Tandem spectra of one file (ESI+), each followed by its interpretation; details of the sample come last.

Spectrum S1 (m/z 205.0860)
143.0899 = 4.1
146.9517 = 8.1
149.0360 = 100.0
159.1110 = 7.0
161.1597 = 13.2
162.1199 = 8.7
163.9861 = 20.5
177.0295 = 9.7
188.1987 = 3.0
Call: Best ion formula, uncertain: C12H13O3+. A better scan would help confirm this. Some main peaks are unassigned, so the spectrum may be mixed. RT 32.1 min.

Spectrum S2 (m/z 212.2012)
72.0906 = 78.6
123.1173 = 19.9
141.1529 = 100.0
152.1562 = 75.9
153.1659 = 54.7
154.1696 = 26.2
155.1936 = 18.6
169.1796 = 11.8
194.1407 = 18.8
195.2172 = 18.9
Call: Best ion formula, uncertain: C13H26NO+. A better scan would help confirm this. RT 31.2 min.

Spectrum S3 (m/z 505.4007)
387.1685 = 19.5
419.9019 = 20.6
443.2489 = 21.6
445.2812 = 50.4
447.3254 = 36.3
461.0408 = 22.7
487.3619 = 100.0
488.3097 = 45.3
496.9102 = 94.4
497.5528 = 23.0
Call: Best ion formula, uncertain: C30H53N2O4+. A better scan would help confirm this. RT 31.9 min.

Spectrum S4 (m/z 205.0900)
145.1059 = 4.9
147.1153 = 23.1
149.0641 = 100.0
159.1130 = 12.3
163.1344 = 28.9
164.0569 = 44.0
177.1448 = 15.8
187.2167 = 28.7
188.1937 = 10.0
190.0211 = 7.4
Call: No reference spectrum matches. No confident formula. Small ions: 159.1130 C7H15N2O2+. RT 31.4 min.

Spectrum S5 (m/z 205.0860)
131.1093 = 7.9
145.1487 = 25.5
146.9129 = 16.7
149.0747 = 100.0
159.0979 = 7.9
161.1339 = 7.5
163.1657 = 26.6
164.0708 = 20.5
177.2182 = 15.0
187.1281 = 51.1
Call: Best ion formula, uncertain: C12H13O3+. A better scan would help confirm this. Some main peaks are unassigned, so the spectrum may be mixed. RT 32.7 min.

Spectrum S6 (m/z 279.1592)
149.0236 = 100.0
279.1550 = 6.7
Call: Likely formula C16H22O4 ([M+H]+, ion C16H23O4+). RT 32.5 min.
Possible structures for C16H22O4 [M+H]+ (probability): Dibutyl phthalate, CCCCOC(=O)c1ccccc1C(=O)OCCCC (30%); Octyl hydrogen phthalate, CCCCCCCCOC(=O)c1ccccc1C(=O)O (4%); Diisobutyl phthalate, CC(C)COC(=O)c1ccccc1C(=O)OCC(C)C (4%); other (62%)
Fragment ions: 149.0236: C8H5O3+

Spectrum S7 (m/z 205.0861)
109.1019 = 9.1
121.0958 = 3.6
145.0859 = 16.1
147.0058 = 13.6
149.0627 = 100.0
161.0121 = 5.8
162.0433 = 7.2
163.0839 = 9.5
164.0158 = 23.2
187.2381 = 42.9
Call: Best ion formula, uncertain: C12H13O3+. A better scan would help confirm this. Some main peaks are unassigned, so the spectrum may be mixed. RT 32.5 min.

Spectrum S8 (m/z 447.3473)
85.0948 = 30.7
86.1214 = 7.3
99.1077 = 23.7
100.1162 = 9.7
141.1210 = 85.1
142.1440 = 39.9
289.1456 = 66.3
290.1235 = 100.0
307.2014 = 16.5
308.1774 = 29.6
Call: Best ion formula, uncertain: C28H47O4+. A better scan would help confirm this. Some main peaks are unassigned, so the spectrum may be mixed. RT 31.8 min.

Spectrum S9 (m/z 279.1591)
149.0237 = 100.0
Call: Likely formula C16H22O4 ([M+H]+, ion C16H23O4+). RT 33.1 min.
Possible structures for C16H22O4 [M+H]+ (probability): Dibutyl phthalate, CCCCOC(=O)c1ccccc1C(=O)OCCCC (30%); Octyl hydrogen phthalate, CCCCCCCCOC(=O)c1ccccc1C(=O)O (7%); Diisobutyl phthalate, CC(C)COC(=O)c1ccccc1C(=O)OCC(C)C (5%); other (58%)
Fragment ions: 149.0237: C8H5O3+

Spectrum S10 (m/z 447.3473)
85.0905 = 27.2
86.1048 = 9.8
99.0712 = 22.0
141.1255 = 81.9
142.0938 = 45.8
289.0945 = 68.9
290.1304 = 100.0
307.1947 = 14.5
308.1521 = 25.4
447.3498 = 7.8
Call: Best ion formula, uncertain: C28H47O4+. A better scan would help confirm this. Some main peaks are unassigned, so the spectrum may be mixed. RT 30.9 min.

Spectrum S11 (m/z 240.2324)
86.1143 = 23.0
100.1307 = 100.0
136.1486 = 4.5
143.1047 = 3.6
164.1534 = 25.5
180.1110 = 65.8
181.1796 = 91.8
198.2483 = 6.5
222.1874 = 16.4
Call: Best ion formula, uncertain: C15H30NO+. A better scan would help confirm this. RT 33.0 min.

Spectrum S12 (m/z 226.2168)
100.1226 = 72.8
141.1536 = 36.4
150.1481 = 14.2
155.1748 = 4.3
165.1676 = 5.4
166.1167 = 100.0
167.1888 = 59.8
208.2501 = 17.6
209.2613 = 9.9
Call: Best ion formula, uncertain: C14H28NO+. A better scan would help confirm this. RT 31.2 min.

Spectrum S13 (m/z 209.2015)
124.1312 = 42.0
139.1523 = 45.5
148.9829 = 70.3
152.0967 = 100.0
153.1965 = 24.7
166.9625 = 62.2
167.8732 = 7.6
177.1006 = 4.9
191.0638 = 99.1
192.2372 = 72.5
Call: Ion formula C13H25N2+; adduct and structure open. A better scan would help confirm this. RT 32.9 min.

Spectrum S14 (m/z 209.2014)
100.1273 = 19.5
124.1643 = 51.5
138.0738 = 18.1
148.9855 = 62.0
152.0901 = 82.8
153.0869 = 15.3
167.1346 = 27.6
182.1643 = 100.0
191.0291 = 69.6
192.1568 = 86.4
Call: Best ion formula, uncertain: C13H25N2+. A better scan would help confirm this. RT 31.6 min.

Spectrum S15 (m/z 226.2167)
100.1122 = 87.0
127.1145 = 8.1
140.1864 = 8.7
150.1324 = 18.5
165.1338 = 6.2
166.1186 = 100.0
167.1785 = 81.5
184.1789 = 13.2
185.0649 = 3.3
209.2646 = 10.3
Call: Best ion formula, uncertain: C14H28NO+. A better scan would help confirm this. RT 31.4 min.

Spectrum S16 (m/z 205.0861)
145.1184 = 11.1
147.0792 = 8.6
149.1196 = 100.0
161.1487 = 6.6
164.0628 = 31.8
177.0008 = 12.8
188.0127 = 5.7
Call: Best ion formula, uncertain: C12H13O3+. A better scan would help confirm this. Some main peaks are unassigned, so the spectrum may be mixed. RT 33.0 min.

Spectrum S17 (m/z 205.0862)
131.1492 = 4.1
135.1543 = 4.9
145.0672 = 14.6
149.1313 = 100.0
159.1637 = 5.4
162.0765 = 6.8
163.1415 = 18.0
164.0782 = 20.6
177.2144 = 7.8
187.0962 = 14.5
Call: Ion formula C12H13O3+; adduct and structure open. A better scan would help confirm this. Some main peaks are unassigned, so the spectrum may be mixed. RT 31.9 min.

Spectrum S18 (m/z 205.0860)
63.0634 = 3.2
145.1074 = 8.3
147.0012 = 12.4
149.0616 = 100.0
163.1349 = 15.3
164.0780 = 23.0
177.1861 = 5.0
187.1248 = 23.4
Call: Best ion formula, uncertain: C12H13O3+. A better scan would help confirm this. Some main peaks are unassigned, so the spectrum may be mixed. RT 31.2 min.

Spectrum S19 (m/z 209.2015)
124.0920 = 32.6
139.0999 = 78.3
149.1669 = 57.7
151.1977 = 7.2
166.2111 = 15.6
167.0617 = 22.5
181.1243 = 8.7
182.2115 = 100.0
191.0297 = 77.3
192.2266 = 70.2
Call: Best ion formula, uncertain: C13H25N2+. A better scan would help confirm this. RT 32.3 min.

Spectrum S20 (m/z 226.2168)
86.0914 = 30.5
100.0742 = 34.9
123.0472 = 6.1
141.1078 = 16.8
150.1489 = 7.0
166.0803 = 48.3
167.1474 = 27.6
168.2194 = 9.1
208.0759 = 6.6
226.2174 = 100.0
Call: Best ion formula, uncertain: C14H28NO+. A better scan would help confirm this. RT 32.0 min.

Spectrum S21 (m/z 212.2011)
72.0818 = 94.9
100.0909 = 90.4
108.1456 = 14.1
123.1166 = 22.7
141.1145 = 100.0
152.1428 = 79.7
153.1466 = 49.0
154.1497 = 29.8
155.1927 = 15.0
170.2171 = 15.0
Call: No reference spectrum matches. No confident formula. Small ions: 123.1166 C9H15+. RT 31.6 min.

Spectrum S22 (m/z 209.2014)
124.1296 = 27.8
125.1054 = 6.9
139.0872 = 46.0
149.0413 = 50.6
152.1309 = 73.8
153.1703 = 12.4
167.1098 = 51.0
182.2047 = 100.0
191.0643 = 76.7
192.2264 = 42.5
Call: Ion formula C13H25N2+; adduct and structure open. A better scan would help confirm this. RT 33.1 min.

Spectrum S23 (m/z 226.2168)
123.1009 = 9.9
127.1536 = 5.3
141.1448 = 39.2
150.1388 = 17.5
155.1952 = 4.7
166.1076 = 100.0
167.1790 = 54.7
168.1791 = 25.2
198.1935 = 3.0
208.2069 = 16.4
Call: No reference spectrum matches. No confident formula. Mass differences fit H2O to 208.2069. RT 31.8 min.

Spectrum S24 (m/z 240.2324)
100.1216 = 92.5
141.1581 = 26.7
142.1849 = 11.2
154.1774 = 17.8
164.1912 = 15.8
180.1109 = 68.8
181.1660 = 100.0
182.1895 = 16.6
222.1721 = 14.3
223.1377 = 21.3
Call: Best ion formula, uncertain: C15H30NO+. A better scan would help confirm this. RT 31.1 min.

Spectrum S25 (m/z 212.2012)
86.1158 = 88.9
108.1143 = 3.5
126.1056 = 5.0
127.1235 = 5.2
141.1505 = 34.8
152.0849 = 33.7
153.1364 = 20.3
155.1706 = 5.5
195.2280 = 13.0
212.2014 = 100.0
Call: Best ion formula, uncertain: C13H26NO+. A better scan would help confirm this. RT 32.0 min.

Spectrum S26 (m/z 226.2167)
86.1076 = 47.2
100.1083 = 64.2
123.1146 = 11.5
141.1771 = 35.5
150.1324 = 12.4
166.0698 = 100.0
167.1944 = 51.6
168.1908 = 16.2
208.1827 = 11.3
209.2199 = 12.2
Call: Best ion formula, uncertain: C14H28NO+. A better scan would help confirm this. RT 32.7 min.

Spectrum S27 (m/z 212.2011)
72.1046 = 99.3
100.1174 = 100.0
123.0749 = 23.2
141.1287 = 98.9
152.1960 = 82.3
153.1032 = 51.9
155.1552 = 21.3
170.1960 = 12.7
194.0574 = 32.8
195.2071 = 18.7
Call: Best ion formula, uncertain: C13H26NO+. A better scan would help confirm this. RT 32.5 min.

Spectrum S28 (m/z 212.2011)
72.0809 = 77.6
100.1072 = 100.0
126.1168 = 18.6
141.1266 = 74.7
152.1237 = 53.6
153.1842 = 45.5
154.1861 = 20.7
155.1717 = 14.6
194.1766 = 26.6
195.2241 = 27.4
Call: Best ion formula, uncertain: C13H26NO+. A better scan would help confirm this. RT 32.4 min.

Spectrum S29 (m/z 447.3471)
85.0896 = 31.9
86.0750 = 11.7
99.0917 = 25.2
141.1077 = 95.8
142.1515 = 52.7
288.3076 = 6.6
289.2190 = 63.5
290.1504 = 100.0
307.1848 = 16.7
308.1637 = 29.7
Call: Best ion formula, uncertain: C28H47O4+. A better scan would help confirm this. Some main peaks are unassigned, so the spectrum may be mixed. RT 31.6 min.

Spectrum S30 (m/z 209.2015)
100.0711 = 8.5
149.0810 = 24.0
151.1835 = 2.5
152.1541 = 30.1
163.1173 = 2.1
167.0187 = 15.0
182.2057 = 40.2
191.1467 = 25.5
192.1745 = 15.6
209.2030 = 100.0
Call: Best ion formula, uncertain: C13H25N2+. A better scan would help confirm this. RT 31.2 min.

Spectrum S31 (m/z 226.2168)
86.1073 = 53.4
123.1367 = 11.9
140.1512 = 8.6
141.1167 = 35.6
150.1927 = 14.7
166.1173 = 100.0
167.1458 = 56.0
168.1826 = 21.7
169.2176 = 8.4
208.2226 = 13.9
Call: Best ion formula, uncertain: C14H28NO+. A better scan would help confirm this. RT 32.9 min.

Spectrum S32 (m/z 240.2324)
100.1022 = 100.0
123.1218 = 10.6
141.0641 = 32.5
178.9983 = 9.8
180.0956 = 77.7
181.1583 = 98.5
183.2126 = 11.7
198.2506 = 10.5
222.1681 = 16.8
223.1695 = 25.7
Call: Best ion formula, uncertain: C15H30NO+. A better scan would help confirm this. RT 31.3 min.

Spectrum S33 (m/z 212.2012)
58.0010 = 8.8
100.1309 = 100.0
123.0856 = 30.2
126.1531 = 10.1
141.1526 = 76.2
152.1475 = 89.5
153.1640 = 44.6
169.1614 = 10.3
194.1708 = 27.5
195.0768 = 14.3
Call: Best ion formula, uncertain: C13H26NO+. A better scan would help confirm this. RT 32.9 min.

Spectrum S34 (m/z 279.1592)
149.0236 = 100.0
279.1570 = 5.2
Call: Likely formula C16H22O4 ([M+H]+, ion C16H23O4+). RT 31.3 min.
Possible structures for C16H22O4 [M+H]+ (probability): Dibutyl phthalate, CCCCOC(=O)c1ccccc1C(=O)OCCCC (30%); Octyl hydrogen phthalate, CCCCCCCCOC(=O)c1ccccc1C(=O)O (6%); Diisobutyl phthalate, CC(C)COC(=O)c1ccccc1C(=O)OCC(C)C (5%); other (59%)
Fragment ions: 279.1570: C16H23O4+ (precursor); 149.0236: C8H5O3+

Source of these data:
Instrument: LTQ Velos ETD
Method: lipidomics LC-MS/MS positive mode
Run type: pooled QC
Title: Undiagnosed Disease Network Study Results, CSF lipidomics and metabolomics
